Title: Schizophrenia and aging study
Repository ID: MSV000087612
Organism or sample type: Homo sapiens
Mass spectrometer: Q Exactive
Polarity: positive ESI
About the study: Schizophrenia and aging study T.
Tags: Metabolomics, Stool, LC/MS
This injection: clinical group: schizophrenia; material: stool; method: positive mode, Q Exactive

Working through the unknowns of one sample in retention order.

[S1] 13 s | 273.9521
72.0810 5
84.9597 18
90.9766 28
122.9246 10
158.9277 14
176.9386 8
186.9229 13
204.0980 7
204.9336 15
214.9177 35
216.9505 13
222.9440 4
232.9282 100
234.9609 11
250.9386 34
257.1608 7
Reads as inorganic or metal-containing ion. Estimated probability 0.80.

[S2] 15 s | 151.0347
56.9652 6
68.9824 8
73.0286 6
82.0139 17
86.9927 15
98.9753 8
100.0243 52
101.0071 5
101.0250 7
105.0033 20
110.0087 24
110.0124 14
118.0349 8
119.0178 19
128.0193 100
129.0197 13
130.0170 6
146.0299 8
Reads as magnesium adduct ion (MgC5H7N2O2+). This scan alone may not settle the call. Estimated probability 0.64.

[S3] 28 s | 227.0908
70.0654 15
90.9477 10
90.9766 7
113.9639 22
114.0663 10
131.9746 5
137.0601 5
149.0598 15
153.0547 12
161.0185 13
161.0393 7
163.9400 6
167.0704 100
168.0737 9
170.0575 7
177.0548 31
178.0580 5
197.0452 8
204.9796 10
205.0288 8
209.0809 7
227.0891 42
Precursor loses C2H4O2 to 167.0704. Small ions: 153.0547 C8H9O3+, 137.0601 C8H9O2+, 70.0654 C4H8N+. Often a marker: 70.0654 (proline immonium); isomers are possible.

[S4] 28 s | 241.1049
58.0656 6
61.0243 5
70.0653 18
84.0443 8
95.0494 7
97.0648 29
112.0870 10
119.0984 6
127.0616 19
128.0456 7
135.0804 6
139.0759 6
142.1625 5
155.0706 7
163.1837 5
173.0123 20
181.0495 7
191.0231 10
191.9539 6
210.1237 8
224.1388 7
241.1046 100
Small ions: 112.0870 C5H10N3+, 97.0648 C6H9O+, 84.0443 C4H6NO+, 70.0653 C4H8N+, 58.0656 C3H8N+. Often a marker: 84.0443 (glutamate or glutamine fragment), 70.0653 (proline immonium); isomers are possible.

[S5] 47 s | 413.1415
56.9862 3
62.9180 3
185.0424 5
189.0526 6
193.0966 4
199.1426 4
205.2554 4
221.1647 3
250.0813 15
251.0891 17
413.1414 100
Tentatively COc1cc(CC(O)CO)cc(OC)c1OC1OC(CO)C(O)C(O)C1O or a related isomer (C17H26O10, [M+Na]+). Estimated probability 0.59.
Fragment ions: 413.1414 C17H26NaO10+ precursor; 251.0891 C11H16NaO5+; 250.0813 C11H15NaO5+•; 189.0526 C9H10NaO3+; 185.0424 C6H10NaO5+
Possible structures for C17H26O10 [M+Na]+ (probability): COc1cc(CC(O)CO)cc(OC)c1OC1OC(CO)C(O)C(O)C1O, p=59%; none of these, p=41%

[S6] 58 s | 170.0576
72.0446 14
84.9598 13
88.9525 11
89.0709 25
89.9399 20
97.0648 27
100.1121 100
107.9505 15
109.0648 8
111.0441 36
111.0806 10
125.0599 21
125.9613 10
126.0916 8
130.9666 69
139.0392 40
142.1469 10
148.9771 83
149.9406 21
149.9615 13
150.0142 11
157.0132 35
Ion formula probably C6H13KNO2+. Another ion of the same compound would help confirm this. Some main peaks are unassigned, so the spectrum may be mixed.

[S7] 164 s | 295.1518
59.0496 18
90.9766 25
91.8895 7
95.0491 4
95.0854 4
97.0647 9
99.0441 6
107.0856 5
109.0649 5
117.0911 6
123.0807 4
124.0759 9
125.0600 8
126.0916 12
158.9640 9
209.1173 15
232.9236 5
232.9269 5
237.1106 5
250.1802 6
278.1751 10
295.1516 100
Small ions: 126.0916 C7H12NO+, 125.0600 C7H9O2+, 124.0759 C7H10NO+, 123.0807 C8H11O+, 117.0911 C6H13O2+, 109.0649 C7H9O+, 107.0856 C8H11+, 99.0441 C5H7O2+, 97.0647 C6H9O+, 95.0854 C7H11+, 95.0491 C6H7O+, 59.0496 C3H7O+.

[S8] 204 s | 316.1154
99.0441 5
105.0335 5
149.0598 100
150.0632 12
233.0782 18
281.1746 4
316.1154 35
Ion formula probably C15H19NNaO5+. Estimated probability 0.51.
Fragment ions: 316.1154 C15H19NNaO5+ precursor; 233.0782 C11H14NaO4+; 149.0598 C9H9O2+; 105.0335 C7H5O+; 99.0441 C5H7O2+

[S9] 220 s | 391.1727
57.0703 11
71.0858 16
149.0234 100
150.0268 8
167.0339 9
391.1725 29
Ion formula probably C19H28NaO7+. This spectrum alone may not be enough to confirm it. Estimated probability 0.62.
Fragment ions: 391.1725 C19H28NaO7+ precursor; 167.0339 C8H7O4+; 149.0234 C8H5O3+; 71.0858 C5H11+; 57.0703 C4H9+

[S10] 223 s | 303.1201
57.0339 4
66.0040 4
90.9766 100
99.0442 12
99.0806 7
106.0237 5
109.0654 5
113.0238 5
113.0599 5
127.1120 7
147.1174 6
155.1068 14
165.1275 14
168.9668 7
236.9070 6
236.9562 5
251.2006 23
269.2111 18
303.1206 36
Small ions: 165.1275 C11H17O+, 155.1068 C9H15O2+, 147.1174 C11H15+, 127.1120 C8H15O+, 113.0238 C5H5O3+, 109.0654 C7H9O+, 99.0806 C6H11O+, 99.0442 C5H7O2+.

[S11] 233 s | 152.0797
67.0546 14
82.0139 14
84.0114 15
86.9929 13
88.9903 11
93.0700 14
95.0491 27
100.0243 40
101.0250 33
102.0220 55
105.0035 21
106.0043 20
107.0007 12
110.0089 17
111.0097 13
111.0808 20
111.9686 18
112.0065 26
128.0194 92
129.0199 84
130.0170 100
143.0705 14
No confident match or formula.

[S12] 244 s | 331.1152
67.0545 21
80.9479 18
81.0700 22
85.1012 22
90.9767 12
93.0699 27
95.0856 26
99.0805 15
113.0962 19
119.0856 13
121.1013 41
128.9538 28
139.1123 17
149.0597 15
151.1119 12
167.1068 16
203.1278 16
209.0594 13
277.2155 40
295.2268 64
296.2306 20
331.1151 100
Likely formula C16H20O6 ([M+Na]+, ion C16H20NaO6+). Likely class: Benzene and substituted derivatives. Another ion of the same compound would help confirm this. Estimated probability 0.91.
Fragment ions: 331.1151 C16H20NaO6+ precursor; 209.0594 C14H9O2+; 167.1068 C10H15O2+; 151.1119 C10H15O+; 149.0597 C9H9O2+; 139.1123 C9H15O+; 121.1013 C9H13+; 119.0856 C9H11+; 113.0962 C7H13O+; 99.0805 C6H11O+; 95.0856 C7H11+; 93.0699 C7H9+; 85.1012 C6H13+; 81.0700 C6H9+; 67.0545 C5H7+

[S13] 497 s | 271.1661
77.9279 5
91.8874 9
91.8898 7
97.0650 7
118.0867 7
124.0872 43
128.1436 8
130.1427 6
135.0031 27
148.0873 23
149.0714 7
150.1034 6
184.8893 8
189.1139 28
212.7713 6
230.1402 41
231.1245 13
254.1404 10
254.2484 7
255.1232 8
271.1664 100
Tentative formulas, best first: C14H19N6+ (42% of fragment height). Precursor loses NH3 to 254.1404. Small ions: 148.0873 C8H10N3+, 128.1436 C8H18N+, 124.0872 C6H10N3+, 118.0867 C5H12NO2+, 97.0650 C6H9O+.
